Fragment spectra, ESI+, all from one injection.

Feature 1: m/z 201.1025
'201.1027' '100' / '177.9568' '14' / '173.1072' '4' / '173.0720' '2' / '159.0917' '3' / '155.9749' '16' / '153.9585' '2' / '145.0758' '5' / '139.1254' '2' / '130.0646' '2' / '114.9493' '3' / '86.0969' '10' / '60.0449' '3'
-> Tentative composition C12H13N2O+. A better scan would help confirm this. Retention time: 2.9 min.

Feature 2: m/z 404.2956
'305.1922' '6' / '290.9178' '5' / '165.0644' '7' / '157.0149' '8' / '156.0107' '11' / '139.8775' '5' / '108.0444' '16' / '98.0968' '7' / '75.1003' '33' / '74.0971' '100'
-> Small ions: 108.0444 C6H6NO+, 98.0968 C6H12N+, 74.0971 C4H12N+. No formula scored well. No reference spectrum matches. Retention time: 2.7 min.

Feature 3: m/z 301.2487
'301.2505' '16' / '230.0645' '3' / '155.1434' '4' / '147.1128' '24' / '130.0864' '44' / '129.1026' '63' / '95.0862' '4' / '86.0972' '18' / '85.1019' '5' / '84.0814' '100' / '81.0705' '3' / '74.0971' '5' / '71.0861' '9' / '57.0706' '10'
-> Tentatively Lys-C10:0, CCCCCCCCCC(=O)NC(CCCCN)C(=O)O (C16H32N2O3, [M+H]+). Likely class: Carboxylic acids and derivatives. Confidence 0.64. Retention time: 3.2 min.
Chance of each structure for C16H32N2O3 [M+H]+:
Lys-C10:0, CCCCCCCCCC(=O)NC(CCCCN)C(=O)O, p=0.64
something else, p=0.36
Fragment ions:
301.2505 C16H33N2O3+ precursor
147.1128 C6H15N2O2+
130.0864 C6H12NO2+
129.1026 C6H13N2O+
95.0862 C7H11+
86.0972 C5H12N+
85.1019 C6H13+
84.0814 C5H10N+
74.0971 C4H12N+
71.0861 C5H11+
57.0706 C4H9+

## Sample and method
Sample origin: Bacillus subtilis
Treatment: sulfadimethoxine
Study: ChemProp2-Xenobiotic Metabolism
Accession: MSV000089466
